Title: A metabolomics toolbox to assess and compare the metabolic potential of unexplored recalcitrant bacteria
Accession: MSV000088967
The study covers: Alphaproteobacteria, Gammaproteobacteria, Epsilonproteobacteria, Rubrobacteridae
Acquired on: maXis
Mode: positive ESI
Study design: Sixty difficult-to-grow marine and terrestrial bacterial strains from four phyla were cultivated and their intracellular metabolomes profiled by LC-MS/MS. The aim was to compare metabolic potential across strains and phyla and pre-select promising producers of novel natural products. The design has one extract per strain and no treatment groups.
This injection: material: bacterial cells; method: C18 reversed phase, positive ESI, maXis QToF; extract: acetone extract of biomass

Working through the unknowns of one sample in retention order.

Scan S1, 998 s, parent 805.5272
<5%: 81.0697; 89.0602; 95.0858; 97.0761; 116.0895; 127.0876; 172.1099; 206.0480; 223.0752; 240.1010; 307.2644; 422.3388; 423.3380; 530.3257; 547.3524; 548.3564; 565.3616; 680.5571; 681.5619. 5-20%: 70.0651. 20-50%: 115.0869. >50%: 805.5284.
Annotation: Small ions: 115.0869 C5H11N2O+, 70.0651 C4H8N+.

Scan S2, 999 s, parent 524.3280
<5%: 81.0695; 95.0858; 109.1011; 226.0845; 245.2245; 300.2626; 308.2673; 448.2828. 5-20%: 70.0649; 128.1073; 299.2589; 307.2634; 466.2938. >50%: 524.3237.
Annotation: Small ions: 128.1073 C7H14NO+, 109.1011 C8H13+, 95.0858 C7H11+, 81.0695 C6H9+, 70.0649 C4H8N+.

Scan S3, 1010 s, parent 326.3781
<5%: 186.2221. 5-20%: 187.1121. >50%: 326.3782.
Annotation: Best ion formula, uncertain: C22H48N+. A better scan would help confirm this.

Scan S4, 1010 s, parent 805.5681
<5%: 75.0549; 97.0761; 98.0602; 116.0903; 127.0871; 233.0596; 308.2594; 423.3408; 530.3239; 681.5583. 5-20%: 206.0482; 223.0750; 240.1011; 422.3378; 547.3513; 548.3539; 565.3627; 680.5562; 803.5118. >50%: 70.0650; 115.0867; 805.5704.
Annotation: Small ions: 115.0867 C5H11N2O+, 70.0650 C4H8N+.

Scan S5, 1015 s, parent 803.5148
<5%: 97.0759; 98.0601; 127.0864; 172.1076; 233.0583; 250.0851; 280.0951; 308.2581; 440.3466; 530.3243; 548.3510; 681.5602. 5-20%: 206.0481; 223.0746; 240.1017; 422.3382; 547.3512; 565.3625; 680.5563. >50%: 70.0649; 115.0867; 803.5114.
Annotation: Small ions: 115.0867 C5H11N2O+, 70.0649 C4H8N+.

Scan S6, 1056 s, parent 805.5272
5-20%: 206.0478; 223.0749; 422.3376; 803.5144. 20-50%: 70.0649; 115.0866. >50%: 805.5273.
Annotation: Small ions: 115.0866 C5H11N2O+, 70.0649 C4H8N+.

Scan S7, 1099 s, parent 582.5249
5-20%: 67.0541 [C5H7+]; 69.0698 [C5H9+]; 74.0599 [C3H8NO+]; 79.0540 [C6H7+]; 91.0543 [C7H7+]; 93.0701 [C7H9+]; 105.0698 [C8H9+]; 107.0861 [C8H11+]; 109.1014 [C8H13+]; 121.1018 [C9H13+]; 156.1387 [C9H18NO+]; 224.2018 [C14H26NO+]; 360.3266 [C24H42NO+]; 428.3891 [C29H50NO+]; 505.2805; 513.2774; 566.5209. 20-50%: 81.0698 [C6H9+]; 95.0856 [C7H11+]; 565.5175; 582.5250 [precursor]. >50%: 564.5137 [C39H66NO+ loss of H2O].
Annotation: Best ion formula, uncertain: C39H68NO2+. (p = 0.53)

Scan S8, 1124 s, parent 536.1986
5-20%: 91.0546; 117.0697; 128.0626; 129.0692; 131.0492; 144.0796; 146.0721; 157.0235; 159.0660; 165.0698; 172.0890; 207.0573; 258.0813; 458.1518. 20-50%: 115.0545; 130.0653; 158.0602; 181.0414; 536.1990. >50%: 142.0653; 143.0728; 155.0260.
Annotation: Neutral losses: C6H6 to 458.1518. Small ions: 142.0653 C10H8N+, 130.0653 C9H8N+, 117.0697 C9H9+, 115.0545 C9H7+, 91.0546 C7H7+.

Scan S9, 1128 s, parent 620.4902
<5%: 336.2386 [C16H34NO6+]. 5-20%: 67.0539 [C5H7+]; 69.0696 [C5H9+]; 70.0649 [C4H8N+]; 81.0697 [C6H9+]; 83.0854 [C6H11+]; 95.0857 [C7H11+]; 105.9956 [C2H4NO2S+]; 109.1012 [C8H13+]; 252.2689 [C17H34N+]; 287.2780; 335.2447; 353.2551; 600.4648; 604.4854; 620.4919 [precursor]. 20-50%: 124.0063 [C2H6NO3S+]; 286.2744 [C17H36NO2+]; 603.4846. >50%: 334.2415 [C17H36NO3S+]; 352.2520 [C17H38NO4S+]; 602.4816 [C34H68NO5S+ loss of H2O].
Annotation: Ion C34H70NO6S+, likely [M+H]+ of C34H69NO6S; structure open. (p = 0.98).
Ranked candidates for C34H69NO6S [M+H]+: Sulfobacin A, CC(C)CCCCCCCCCCCC(O)CC(=O)NC(CS(=O)(=O)O)C(O)CCCCCCCCCCCC(C)C (0.30); CCCCCCCCCCCCCCCC(O)C(=O)NC(CS(=O)(=O)O)C(O)CCCCCCCCCCCCCC (0.15); CC(C)CCCCCCCCCCCCC(O)C(=O)NC(CS(=O)(=O)O)C(O)CCCCCCCCCCCC(C)C (in silico) (0.04); none of these (0.51)

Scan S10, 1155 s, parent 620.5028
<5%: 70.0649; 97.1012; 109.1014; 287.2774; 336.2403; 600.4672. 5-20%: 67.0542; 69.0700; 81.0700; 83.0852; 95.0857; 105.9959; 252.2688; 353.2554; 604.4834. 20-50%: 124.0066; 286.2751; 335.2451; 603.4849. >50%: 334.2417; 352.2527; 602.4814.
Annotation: Small ions: 95.0857 C7H11+, 83.0852 C6H11+, 81.0700 C6H9+, 69.0700 C5H9+, 67.0542 C5H7+.

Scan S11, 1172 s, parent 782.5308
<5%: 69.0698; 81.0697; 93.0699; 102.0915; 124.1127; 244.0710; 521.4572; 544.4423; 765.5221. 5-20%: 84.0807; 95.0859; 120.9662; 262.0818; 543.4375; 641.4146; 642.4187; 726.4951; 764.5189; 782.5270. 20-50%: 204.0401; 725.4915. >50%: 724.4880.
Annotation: Small ions: 95.0859 C7H11+, 84.0807 C5H10N+.

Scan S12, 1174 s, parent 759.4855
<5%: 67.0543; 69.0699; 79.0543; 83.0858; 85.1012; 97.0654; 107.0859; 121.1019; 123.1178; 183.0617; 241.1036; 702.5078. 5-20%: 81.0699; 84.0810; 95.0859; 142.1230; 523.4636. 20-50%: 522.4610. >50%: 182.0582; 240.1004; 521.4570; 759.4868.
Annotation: Small ions: 142.1230 C8H16NO+, 95.0859 C7H11+, 84.0810 C5H10N+, 83.0858 C6H11+, 81.0699 C6H9+, 69.0699 C5H9+.

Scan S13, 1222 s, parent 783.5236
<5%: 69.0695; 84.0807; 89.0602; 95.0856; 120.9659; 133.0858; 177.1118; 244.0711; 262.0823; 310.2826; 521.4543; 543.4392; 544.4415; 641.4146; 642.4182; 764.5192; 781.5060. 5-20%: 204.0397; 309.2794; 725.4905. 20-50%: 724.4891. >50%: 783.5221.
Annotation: Small ions: 133.0858 C6H13O3+, 95.0856 C7H11+, 89.0602 C4H9O2+, 84.0807 C5H10N+, 69.0695 C5H9+.

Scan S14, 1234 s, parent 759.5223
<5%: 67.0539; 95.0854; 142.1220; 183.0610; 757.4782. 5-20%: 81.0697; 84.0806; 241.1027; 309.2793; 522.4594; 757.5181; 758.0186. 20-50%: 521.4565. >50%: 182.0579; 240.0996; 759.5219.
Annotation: Small ions: 95.0854 C7H11+, 84.0806 C5H10N+, 81.0697 C6H9+, 67.0539 C5H7+.

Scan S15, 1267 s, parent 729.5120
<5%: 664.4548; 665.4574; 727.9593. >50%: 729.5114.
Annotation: Best ion formula, uncertain: C46H70N2O3P+. (p = 0.61)

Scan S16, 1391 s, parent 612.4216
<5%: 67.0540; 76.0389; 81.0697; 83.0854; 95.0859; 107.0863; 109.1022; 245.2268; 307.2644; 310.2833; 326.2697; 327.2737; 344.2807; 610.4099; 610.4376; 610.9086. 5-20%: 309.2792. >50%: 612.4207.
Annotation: Small ions: 107.0863 C8H11+, 95.0859 C7H11+, 83.0854 C6H11+, 81.0697 C6H9+, 76.0389 C2H6NO2+, 67.0540 C5H7+.

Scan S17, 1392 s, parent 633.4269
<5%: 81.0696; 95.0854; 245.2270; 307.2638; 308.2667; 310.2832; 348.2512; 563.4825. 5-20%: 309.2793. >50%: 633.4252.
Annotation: Small ions: 95.0854 C7H11+, 81.0696 C6H9+.

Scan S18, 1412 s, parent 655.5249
5-20%: 60.0444 [C2H6NO+]; 69.0697 [C5H9+]; 83.0856 [C6H11+]; 95.0857 [C7H11+]; 97.1019 [C7H13+]; 116.0346 [C4H6NO3+]; 163.0709 [C5H11N2O4+]; 233.2266 [C17H29+]; 298.2739 [C18H36NO2+]; 327.2749; 330.2645 [C18H36NO4+]; 396.2946; 637.5133. 20-50%: 145.0608 [C5H9N2O3+]; 251.2371 [C17H31O+]; 280.2640 [C18H34NO+]; 309.2626; 326.2693 [C19H36NO3+]; 395.2910 [C22H39N2O4+]; 413.3018 [C22H41N2O5+]. >50%: 106.0500 [C3H8NO3+]; 308.2589 [C19H34NO2+].
Annotation: Ion C37H71N2O7+, likely [M+H]+ of C37H70N2O7; structure open. (p = 0.97).
Ranked candidates for C37H70N2O7 [M+H]+: CC(C)CCCCCCCCCCCC(=O)OC(CCCCCCCCCCCC(C)C)CC(=O)NCC(=O)NC(CO)C(=O)O (0.30); NAGlySer 15:0/17:0, CCCCCCCCCCCCCCC(=O)OC(CCCCCCCC)CCCCCCCC(=O)NCC(=O)NC(CO)C(=O)O (0.03); none of these (0.67)

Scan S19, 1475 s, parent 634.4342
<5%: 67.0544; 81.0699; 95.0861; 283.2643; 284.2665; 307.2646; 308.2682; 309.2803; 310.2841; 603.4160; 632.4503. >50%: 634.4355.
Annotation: Small ions: 95.0861 C7H11+, 81.0699 C6H9+, 67.0544 C5H7+.

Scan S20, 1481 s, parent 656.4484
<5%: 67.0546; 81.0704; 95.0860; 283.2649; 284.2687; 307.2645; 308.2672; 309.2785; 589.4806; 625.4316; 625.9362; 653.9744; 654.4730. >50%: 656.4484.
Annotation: Small ions: 95.0860 C7H11+, 81.0704 C6H9+, 67.0546 C5H7+.

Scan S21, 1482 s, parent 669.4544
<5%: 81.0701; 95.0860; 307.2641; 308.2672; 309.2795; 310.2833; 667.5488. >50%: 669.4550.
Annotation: Small ions: 95.0860 C7H11+, 81.0701 C6H9+.

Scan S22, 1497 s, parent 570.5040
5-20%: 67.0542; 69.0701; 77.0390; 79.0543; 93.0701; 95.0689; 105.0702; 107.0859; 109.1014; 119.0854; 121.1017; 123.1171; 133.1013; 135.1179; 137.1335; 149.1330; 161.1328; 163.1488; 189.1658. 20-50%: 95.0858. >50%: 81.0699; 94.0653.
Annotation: Formula candidates: C41H64N+ 0.61. If C41H64N+: fragment formulas: 163.1488 C12H19+, 161.1328 C12H17+, 149.1330 C11H17+, 137.1335 C10H17+, 135.1179 C10H15+, 133.1013 C10H13+, 123.1171 C9H15+, 121.1017 C9H13+, 119.0854 C9H11+, 109.1014 C8H13+, 107.0859 C8H11+, 105.0702 C8H9+, 95.0858 C7H11+, 94.0653 C6H8N+, 93.0701 C7H9+, 81.0699 C6H9+, 79.0543 C6H7+, 77.0390 C6H5+, 69.0701 C5H9+, 67.0542 C5H7+.

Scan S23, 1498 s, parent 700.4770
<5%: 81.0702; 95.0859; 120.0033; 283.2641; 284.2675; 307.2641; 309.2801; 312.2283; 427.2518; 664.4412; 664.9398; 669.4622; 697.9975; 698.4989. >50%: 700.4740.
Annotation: Small ions: 95.0859 C7H11+, 81.0702 C6H9+.

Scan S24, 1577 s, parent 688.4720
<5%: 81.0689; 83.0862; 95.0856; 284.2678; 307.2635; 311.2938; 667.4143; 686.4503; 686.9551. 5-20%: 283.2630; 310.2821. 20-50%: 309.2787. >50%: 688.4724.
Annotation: Small ions: 95.0856 C7H11+, 83.0862 C6H11+. Formula candidates: C47H62NO3+ 0.21.
